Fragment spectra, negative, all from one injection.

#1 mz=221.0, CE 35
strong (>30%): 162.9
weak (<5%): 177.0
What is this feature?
Ion formula probably C8H5Cl2O3-. What was isolated is the M+2 isotope of that ion. tR 491 s.

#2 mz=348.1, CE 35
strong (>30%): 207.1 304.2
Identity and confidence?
Tentatively Ampicillin, CC1(C)SC2C(NC(=O)C(N)c3ccccc3)C(=O)N2C1C(=O)O or a related isomer (C16H19N3O4S, [M-H]-). A better scan would help confirm this. tR 498 s.
Structure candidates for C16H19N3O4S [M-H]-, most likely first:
  0.68 Ampicillin, CC1(C)SC2C(NC(=O)C(N)c3ccccc3)C(=O)N2C1C(=O)O
  0.03 Penicillin T, CC1(C)SC2C(NC(=O)Cc3ccc(N)cc3)C(=O)N2C1C(=O)O
  0.29 other

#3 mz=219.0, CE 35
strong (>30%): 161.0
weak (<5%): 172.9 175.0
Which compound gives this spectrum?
Likely inorganic or metal-containing ion. A better scan would help confirm this. tR 492 s.

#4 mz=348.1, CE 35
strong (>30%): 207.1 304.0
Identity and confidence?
Tentatively Ampicillin, CC1(C)SC2C(NC(=O)C(N)c3ccccc3)C(=O)N2C1C(=O)O or a related isomer (C16H19N3O4S, [M-H]-). A better scan would help confirm this. tR 496 s.
Structure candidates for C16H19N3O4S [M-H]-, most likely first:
  0.68 Ampicillin, CC1(C)SC2C(NC(=O)C(N)c3ccccc3)C(=O)N2C1C(=O)O
  0.03 Penicillin T, CC1(C)SC2C(NC(=O)Cc3ccc(N)cc3)C(=O)N2C1C(=O)O
  0.29 other

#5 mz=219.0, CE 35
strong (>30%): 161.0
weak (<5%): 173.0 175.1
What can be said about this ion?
Ion formula probably C8H5Cl2O3-. A better scan would help confirm this. tR 496 s.

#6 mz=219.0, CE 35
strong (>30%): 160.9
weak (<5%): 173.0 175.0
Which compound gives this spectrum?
Ion formula probably C8H5Cl2O3-. A better scan would help confirm this. tR 501 s.

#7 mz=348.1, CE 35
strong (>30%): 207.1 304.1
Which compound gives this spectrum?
Tentatively Ampicillin, CC1(C)SC2C(NC(=O)C(N)c3ccccc3)C(=O)N2C1C(=O)O or a related isomer (C16H19N3O4S, [M-H]-). A better scan would help confirm this. tR 487 s.
Structure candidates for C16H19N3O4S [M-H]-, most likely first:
  0.56 Ampicillin, CC1(C)SC2C(NC(=O)C(N)c3ccccc3)C(=O)N2C1C(=O)O
  0.06 CC1(C)SC2CN(NC(=O)Cc3ccccc3)C(=O)N2C1C(=O)O
  0.06 Penicillin T, CC1(C)SC2C(NC(=O)Cc3ccc(N)cc3)C(=O)N2C1C(=O)O
  0.04 cephradine, CC1=C(C(=O)O)N2C(=O)C(NC(=O)C(N)C3=CCC=CC3)C2SC1
  0.28 other

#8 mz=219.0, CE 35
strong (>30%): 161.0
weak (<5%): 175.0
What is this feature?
Composition C8H5Cl2O3-; not identified further. A better scan would help confirm this. tR 499 s.

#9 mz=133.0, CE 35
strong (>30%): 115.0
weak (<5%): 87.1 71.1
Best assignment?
Ion formula probably C4H5O5-. A better scan would help confirm this. tR 492 s.

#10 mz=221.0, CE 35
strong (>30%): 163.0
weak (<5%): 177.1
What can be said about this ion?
Ion formula probably C8H5Cl2O3-. What was isolated is the M+2 isotope of that ion. tR 489 s.

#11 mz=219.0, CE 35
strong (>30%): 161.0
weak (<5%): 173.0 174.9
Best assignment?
Tentatively 2,4-Dichlorophenoxyacetic acid, O=C(O)COc1ccc(Cl)cc1Cl (C8H6Cl2O3, [M-H]-). Class: Benzene and substituted derivatives. A better scan would help confirm this. tR 497 s.
Structure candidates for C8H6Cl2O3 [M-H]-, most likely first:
  0.60 2,4-Dichlorophenoxyacetic acid, O=C(O)COc1ccc(Cl)cc1Cl
  0.40 other

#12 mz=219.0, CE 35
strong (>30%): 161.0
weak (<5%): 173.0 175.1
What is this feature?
Composition C8H5Cl2O3-; not identified further. A better scan would help confirm this. tR 490 s.

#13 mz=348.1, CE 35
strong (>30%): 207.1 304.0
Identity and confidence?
Tentatively Ampicillin, CC1(C)SC2C(NC(=O)C(N)c3ccccc3)C(=O)N2C1C(=O)O or a related isomer (C16H19N3O4S, [M-H]-). A better scan would help confirm this. tR 489 s.
Structure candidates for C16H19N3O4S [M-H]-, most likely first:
  0.56 Ampicillin, CC1(C)SC2C(NC(=O)C(N)c3ccccc3)C(=O)N2C1C(=O)O
  0.06 CC1(C)SC2CN(NC(=O)Cc3ccccc3)C(=O)N2C1C(=O)O
  0.06 Penicillin T, CC1(C)SC2C(NC(=O)Cc3ccc(N)cc3)C(=O)N2C1C(=O)O
  0.04 cephradine, CC1=C(C(=O)O)N2C(=O)C(NC(=O)C(N)C3=CCC=CC3)C2SC1
  0.28 other

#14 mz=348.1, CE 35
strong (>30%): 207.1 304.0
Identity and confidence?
Tentatively Ampicillin, CC1(C)SC2C(NC(=O)C(N)c3ccccc3)C(=O)N2C1C(=O)O or a related isomer (C16H19N3O4S, [M-H]-). A better scan would help confirm this. tR 500 s.
Structure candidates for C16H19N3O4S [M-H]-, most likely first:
  0.68 Ampicillin, CC1(C)SC2C(NC(=O)C(N)c3ccccc3)C(=O)N2C1C(=O)O
  0.03 Penicillin T, CC1(C)SC2C(NC(=O)Cc3ccc(N)cc3)C(=O)N2C1C(=O)O
  0.29 other

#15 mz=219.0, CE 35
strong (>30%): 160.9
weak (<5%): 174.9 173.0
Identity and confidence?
Ion formula probably C8H5Cl2O3-. A better scan would help confirm this. tR 489 s.

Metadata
Listed for the study as a whole: Jatropha curcas, blank sample
Instrument: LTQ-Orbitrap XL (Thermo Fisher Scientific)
Sample metadata: organism: Jatropha curcas; dev stage: stage 1 (female flower-buds); tissue: fruit
Title: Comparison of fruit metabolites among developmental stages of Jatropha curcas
